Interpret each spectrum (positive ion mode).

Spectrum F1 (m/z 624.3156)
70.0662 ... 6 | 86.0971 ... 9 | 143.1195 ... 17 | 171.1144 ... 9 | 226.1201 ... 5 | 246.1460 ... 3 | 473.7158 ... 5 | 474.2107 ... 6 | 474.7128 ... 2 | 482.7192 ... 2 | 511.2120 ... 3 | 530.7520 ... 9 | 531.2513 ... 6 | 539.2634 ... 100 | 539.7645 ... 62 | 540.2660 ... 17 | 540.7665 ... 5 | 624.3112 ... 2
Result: Fragments with one fitting formula: 143.1195 C7H15N2O+, 86.0971 C5H12N+, 70.0662 C4H8N+. No formula scored well. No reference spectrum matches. RT = 276 s

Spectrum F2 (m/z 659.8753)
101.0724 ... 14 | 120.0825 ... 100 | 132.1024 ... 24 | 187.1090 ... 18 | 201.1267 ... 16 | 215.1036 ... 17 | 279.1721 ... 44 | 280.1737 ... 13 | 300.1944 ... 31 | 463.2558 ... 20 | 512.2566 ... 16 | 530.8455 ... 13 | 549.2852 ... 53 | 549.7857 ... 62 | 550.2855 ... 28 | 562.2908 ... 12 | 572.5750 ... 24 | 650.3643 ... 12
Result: Fragments with one fitting formula: 120.0825 C8H10N+, 101.0724 C4H9N2O+. Often a marker: 120.0825 (phenylalanine immonium); isomers are possible. No formula scored well. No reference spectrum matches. RT = 277 s

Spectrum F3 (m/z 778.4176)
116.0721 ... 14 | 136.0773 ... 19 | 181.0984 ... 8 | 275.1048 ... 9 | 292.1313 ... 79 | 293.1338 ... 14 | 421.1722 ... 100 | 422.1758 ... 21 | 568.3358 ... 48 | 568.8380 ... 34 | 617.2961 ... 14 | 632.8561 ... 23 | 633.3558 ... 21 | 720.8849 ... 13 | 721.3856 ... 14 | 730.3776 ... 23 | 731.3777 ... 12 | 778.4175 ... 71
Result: Fragments with one fitting formula: 136.0773 C8H10NO+, 116.0721 C5H10NO2+. Often a marker: 136.0773 (tyrosine immonium); isomers are possible. No formula scored well. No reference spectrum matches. RT = 279 s

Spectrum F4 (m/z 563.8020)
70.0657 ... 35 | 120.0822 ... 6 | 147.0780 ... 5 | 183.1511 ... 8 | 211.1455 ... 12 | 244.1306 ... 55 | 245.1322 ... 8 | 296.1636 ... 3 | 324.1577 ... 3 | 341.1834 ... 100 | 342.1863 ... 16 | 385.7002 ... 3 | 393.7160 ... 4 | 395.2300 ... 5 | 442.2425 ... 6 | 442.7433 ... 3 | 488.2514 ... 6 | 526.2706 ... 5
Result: Fragments with one fitting formula: 120.0822 C8H10N+, 70.0657 C4H8N+. Often a marker: 70.0657 (proline immonium); isomers are possible. No formula scored well. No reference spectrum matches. RT = 281 s

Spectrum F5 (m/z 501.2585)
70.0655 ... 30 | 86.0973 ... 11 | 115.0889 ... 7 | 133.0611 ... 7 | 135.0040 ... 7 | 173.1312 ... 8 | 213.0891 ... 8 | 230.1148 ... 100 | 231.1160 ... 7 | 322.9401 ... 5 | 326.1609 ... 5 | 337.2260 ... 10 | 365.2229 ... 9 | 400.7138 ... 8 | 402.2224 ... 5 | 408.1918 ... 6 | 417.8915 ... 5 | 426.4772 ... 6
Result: Fragments with one fitting formula: 86.0973 C5H12N+, 70.0655 C4H8N+. Often a marker: 70.0655 (proline immonium); isomers are possible. No formula scored well. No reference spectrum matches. RT = 282 s

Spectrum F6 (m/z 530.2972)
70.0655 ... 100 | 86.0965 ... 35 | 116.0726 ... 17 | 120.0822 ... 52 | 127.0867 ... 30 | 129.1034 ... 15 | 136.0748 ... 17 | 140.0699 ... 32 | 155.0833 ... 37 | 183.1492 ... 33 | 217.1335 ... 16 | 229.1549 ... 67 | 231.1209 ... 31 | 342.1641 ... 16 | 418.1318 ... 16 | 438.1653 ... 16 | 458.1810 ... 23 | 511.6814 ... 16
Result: C27H40N5O6+; most likely C27H39N5O6 as [M+H]+. No structure assigned. Likely class: Polypeptides. This scan alone may not settle the call. RT = 287 s.
Possible structures for C27H39N5O6 [M+H]+ (probability): CCC(C)C(NC(=O)C1CCCN1C(=O)C(Cc1ccccc1)NC(=O)C1CCCN1C(=O)CN)C(=O)O, p=0.40; CC(C)CC(NC(=O)C1CCCN1C(=O)C(Cc1ccccc1)NC(=O)C1CCCN1C(=O)CN)C(=O)O, p=0.17; something else, p=0.43
Annotated peaks: 342.1641 C24H22O2+•; 229.1549 C11H21N2O3+; 217.1335 C13H17N2O+; 183.1492 C10H19N2O+; 155.0833 C7H11N2O2+; 136.0748 C6H8N4+•; 129.1034 C6H13N2O+; 127.0867 C6H11N2O+; 120.0822 C8H10N+; 86.0965 C5H12N+; 70.0655 C4H8N+

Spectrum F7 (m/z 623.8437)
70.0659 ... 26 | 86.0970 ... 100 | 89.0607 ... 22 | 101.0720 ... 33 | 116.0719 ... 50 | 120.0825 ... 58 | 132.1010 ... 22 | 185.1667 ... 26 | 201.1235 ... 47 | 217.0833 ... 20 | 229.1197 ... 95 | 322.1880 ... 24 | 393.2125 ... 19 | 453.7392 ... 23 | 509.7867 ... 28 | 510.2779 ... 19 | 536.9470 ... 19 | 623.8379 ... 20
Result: Fragments with one fitting formula: 116.0719 C5H10NO2+, 101.0720 C4H9N2O+, 89.0607 C4H9O2+, 86.0970 C5H12N+, 70.0659 C4H8N+. Often a marker: 89.0607 (polyethylene glycol unit), 86.0970 (leucine or isoleucine immonium), 70.0659 (proline immonium); isomers are possible. No formula scored well. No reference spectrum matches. RT = 289 s

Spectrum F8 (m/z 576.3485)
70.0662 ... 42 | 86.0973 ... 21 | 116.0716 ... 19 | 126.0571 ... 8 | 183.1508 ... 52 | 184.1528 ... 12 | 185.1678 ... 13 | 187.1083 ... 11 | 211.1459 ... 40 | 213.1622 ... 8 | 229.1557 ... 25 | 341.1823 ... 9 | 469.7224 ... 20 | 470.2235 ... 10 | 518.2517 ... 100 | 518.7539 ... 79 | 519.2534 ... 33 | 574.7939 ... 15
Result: Fragments with one fitting formula: 116.0716 C5H10NO2+, 86.0973 C5H12N+, 70.0662 C4H8N+. Often a marker: 86.0973 (leucine or isoleucine immonium), 70.0662 (proline immonium); isomers are possible. No formula scored well. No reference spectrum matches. RT = 289 s

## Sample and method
Organism or sample type: Fusarium domesticum
Mass spectrometer: impact
This injection: medium: cheese curd agar; treatment: monoculture (no partner); strain: 554A
Data set: Fungi IKproject pooledbiologicalreplicates MS2
MassIVE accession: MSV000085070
